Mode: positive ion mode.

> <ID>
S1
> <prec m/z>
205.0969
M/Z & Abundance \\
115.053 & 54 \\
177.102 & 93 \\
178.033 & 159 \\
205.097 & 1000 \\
C11H13N2O2+; most likely C11H12N2O2 as [M+H]+. No structure assigned. Retention 113 s.

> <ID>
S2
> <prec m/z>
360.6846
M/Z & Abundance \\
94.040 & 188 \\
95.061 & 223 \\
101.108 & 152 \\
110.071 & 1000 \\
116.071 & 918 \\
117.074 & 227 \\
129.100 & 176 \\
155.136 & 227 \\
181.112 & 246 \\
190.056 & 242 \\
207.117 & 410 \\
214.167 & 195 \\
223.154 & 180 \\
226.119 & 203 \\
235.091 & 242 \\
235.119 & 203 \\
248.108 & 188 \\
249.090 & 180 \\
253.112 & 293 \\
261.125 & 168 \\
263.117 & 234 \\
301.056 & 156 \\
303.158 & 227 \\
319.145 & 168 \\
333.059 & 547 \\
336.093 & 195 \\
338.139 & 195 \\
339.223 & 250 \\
Small ions: 116.071 C5H10NO2+, 101.108 C5H13N2+, 95.061 C5H7N2+. No confident formula. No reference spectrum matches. Retention 122 s.

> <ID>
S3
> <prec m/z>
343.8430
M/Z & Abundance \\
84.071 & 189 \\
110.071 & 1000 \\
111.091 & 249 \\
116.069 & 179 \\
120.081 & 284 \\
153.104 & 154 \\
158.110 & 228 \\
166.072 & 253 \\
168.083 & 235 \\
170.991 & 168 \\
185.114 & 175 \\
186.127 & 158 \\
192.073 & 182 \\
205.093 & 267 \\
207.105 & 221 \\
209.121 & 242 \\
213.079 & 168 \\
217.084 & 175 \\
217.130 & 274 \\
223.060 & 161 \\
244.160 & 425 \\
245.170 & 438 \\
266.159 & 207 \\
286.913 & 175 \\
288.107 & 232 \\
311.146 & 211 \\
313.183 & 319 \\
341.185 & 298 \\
Small ions: 120.081 C8H10N+, 116.069 C5H10NO2+. No confident formula. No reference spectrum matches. Retention 129 s.

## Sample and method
Source: Staphylococcus aureus
Mass spectrometer: maXis
Study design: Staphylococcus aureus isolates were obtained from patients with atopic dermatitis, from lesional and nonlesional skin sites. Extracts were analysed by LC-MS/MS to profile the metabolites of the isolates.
Material: bacterial isolate extract
Extract: ethyl acetate/methanol 50/50, SPE Oasis HLB
Clinical group: atopic dermatitis
Dataset: Staphylococcus aureus with Solid Phase Extraction
Keywords: metabolomics, LC-MS
